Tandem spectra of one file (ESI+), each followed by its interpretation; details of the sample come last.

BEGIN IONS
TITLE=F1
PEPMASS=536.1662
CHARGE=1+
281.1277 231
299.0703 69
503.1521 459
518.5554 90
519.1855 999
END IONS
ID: Likely siloxane background ion. A better scan would help confirm this. RT 18.6 min.

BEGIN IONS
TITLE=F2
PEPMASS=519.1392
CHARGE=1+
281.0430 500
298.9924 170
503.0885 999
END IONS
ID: Likely siloxane background ion. A better scan would help confirm this. RT 18.7 min.

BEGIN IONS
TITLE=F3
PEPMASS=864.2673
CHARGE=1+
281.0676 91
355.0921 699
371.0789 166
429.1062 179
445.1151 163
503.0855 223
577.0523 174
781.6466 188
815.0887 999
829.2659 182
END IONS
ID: Likely siloxane background ion. A better scan would help confirm this. RT 18.8 min.

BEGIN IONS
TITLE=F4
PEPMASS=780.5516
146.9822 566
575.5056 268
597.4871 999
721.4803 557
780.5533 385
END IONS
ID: Likely formula C42H80NO8P ([M+Na]+, ion C42H80NNaO8P+). Likely class: Glycerophospholipids. RT 18.9 min.
Peaks:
m/z 146.9822 C2H5NaO4P+
m/z 575.5056 C37H67O4+
m/z 721.4803 C39H71NaO8P+ loss of C3H9N
m/z 780.5533 precursor

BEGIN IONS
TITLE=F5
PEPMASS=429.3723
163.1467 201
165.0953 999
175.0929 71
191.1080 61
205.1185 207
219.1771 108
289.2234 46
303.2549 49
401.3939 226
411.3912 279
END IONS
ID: Composition C29H49O2+; not identified further. A better scan would help confirm this. Some main peaks are unassigned, so the spectrum may be mixed. RT 18.9 min.

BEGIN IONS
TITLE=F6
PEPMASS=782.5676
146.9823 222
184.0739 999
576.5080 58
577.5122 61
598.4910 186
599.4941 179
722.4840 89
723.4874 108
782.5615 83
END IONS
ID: Ion formula probably C42H82NNaO8P+. RT 19.0 min.
Peaks:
m/z 146.9823 C2H5NaO4P+
m/z 782.5615 precursor

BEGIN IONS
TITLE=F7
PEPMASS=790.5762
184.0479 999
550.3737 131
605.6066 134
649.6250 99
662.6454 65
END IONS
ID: Ion formula probably C46H81NO7P+. A better scan would help confirm this. RT 19.1 min.

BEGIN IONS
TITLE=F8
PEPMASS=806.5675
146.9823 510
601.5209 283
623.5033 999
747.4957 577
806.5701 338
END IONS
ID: Probably PC 36:3, C44H82NO8P, as [M+Na]+. RT 19.2 min.
Peaks:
m/z 146.9823 C2H5NaO4P+
m/z 601.5209 C39H69O4+
m/z 747.4957 C41H73NaO8P+ loss of C3H9N
m/z 806.5701 precursor

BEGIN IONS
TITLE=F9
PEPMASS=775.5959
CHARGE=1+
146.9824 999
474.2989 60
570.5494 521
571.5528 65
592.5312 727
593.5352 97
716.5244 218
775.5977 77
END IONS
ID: Ion formula probably C42H84N2O8P+. A better scan would help confirm this. RT 19.3 min.
Peaks:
m/z 474.2989 C24H45NO6P+
m/z 592.5312 C37H70NO4+
m/z 716.5244 C39H75NO8P+ loss of C3H9N
m/z 775.5977 precursor

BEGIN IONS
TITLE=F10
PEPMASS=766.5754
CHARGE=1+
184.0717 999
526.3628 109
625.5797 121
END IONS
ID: Ion formula probably C44H81NO7P+. RT 19.6 min.

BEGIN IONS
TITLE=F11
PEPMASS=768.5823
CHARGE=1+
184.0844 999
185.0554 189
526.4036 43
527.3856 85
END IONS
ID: Ion formula probably C44H81NO7P+. What was isolated is the M+2 isotope of that ion. RT 19.6 min.

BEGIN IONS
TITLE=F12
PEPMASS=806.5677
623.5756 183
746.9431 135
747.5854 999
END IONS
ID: Ion formula probably C46H81NO8P+. A better scan would help confirm this. Some main peaks are unassigned, so the spectrum may be mixed. RT 19.6 min.

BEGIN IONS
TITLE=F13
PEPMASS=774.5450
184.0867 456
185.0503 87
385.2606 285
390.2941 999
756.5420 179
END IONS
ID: Ion formula probably C45H77NO7P+. A better scan would help confirm this. RT 19.8 min.

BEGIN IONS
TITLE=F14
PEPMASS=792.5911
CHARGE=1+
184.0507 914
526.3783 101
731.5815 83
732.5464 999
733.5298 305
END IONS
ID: Ion formula probably C46H83NO7P+. Likely class: Glycerophospholipids. RT 19.9 min.
Peaks:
m/z 526.3783 C30H55O5P+•
m/z 732.5464 C44H77O6P+•

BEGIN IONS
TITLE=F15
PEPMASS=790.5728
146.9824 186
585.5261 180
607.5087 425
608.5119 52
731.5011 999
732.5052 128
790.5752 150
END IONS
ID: Likely formula C44H82NO7P ([M+Na]+, ion C44H82NNaO7P+). RT 19.9 min.
Peaks:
m/z 146.9824 C2H5NaO4P+
m/z 585.5261 C39H69O3+
m/z 731.5011 C41H73NaO7P+ loss of C3H9N
m/z 790.5752 precursor

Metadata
Species: Homo sapiens
Acquired on: LTQ Velos ETD
Material: blood plasma
Clinical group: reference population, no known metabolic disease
Method: LC-MS/MS lipidomics positive mode
Project: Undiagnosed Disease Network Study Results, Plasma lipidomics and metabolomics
